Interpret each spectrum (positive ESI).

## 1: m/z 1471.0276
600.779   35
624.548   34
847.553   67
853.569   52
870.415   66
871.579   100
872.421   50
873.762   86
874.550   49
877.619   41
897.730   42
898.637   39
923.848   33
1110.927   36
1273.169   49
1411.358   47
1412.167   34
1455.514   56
Tentative composition C81H150NO17P2+. Much of the strong signal is not assigned to this ion. Retention time: 64.8 min.

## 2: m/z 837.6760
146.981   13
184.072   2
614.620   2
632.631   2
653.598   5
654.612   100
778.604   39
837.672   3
Likely the lipid SM 42:1;O2 (C47H95N2O6P, [M+Na]+). Retention time: 64.8 min.
Peak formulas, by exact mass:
  146.981 C2H5NaO4P+
  778.604 C44H86NNaO6P+
  837.672 precursor

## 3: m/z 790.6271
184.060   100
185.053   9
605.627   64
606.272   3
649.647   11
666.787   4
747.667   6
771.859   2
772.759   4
Tentative composition C44H89NO8P+. Retention time: 64.9 min.
Peak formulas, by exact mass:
  184.060 C8H10NO4+
  649.647 C43H85O3+

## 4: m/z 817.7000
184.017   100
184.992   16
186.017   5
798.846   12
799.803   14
Tentative composition C47H96N2O6P+. The selected precursor is its M+2 isotope peak. Retention time: 64.9 min.

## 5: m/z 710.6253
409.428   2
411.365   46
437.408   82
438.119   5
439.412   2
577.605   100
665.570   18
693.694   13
Ion formula C43H84NO6+; adduct and structure open. A better scan would help confirm this. Retention time: 65.0 min.

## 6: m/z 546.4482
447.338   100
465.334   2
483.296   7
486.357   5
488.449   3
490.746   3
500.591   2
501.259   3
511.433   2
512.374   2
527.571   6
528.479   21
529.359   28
Tentative composition C34H60NO4+. Retention time: 65.1 min.

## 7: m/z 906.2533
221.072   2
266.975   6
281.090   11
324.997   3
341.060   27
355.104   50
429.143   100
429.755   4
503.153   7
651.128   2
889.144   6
Likely siloxane background ion. A better scan would help confirm this. Retention time: 65.2 min.

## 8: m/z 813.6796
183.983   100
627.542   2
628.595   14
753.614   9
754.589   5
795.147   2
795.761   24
Tentative composition C47H94N2O6P+. A better scan would help confirm this. Much of the strong signal is not assigned to this ion. Retention time: 65.2 min.

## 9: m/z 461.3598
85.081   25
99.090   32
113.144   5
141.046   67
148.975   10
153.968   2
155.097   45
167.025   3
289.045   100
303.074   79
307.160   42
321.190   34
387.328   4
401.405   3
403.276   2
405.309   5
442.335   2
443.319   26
Ion formula C29H49O4+; adduct and structure open. A better scan would help confirm this. Much of the strong signal is not assigned to this ion. Retention time: 65.6 min.

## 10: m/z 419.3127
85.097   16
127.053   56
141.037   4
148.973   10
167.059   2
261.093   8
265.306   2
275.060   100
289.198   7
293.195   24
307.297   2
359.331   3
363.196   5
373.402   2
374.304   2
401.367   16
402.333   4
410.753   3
Ion formula C26H43O4+; adduct and structure open. A better scan would help confirm this. Much of the strong signal is not assigned to this ion. Retention time: 65.9 min.

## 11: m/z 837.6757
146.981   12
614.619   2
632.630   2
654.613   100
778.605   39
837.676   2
Likely the lipid SM 42:1;O2 (C47H95N2O6P, [M+Na]+). Retention time: 65.9 min.
Peak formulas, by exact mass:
  146.981 C2H5NaO4P+
  778.605 C44H86NNaO6P+
  837.676 precursor

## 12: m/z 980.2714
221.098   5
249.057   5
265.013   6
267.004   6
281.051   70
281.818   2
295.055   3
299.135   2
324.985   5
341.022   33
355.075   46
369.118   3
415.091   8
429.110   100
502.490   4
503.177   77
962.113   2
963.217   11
Likely siloxane background ion. A better scan would help confirm this. Retention time: 66.4 min.

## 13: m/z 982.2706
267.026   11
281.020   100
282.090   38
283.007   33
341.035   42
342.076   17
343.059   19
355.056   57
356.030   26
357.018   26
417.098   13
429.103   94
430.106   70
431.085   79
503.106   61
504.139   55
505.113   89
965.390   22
Likely siloxane background ion. A better scan would help confirm this. Retention time: 66.4 min.

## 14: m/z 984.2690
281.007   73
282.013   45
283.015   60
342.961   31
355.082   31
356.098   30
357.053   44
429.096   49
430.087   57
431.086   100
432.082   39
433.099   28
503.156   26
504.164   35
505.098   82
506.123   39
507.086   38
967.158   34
Likely siloxane background ion. A better scan would help confirm this. Retention time: 66.4 min.

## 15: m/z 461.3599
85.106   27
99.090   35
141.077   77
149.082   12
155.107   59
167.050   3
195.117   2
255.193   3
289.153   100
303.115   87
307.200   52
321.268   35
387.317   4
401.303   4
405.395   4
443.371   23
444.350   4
Ion formula C29H49O4+; adduct and structure open. A better scan would help confirm this. Much of the strong signal is not assigned to this ion. Retention time: 66.8 min.

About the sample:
Organism: Mus musculus
MS platform: LTQ Orbitrap Velos Pro
Preparation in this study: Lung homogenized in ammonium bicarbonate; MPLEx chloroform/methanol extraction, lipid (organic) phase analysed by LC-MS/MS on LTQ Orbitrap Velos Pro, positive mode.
This injection: method: lipidomics LC-MS/MS positive mode, LTQ Orbitrap Velos Pro; time: 7 days; material: lung
Study: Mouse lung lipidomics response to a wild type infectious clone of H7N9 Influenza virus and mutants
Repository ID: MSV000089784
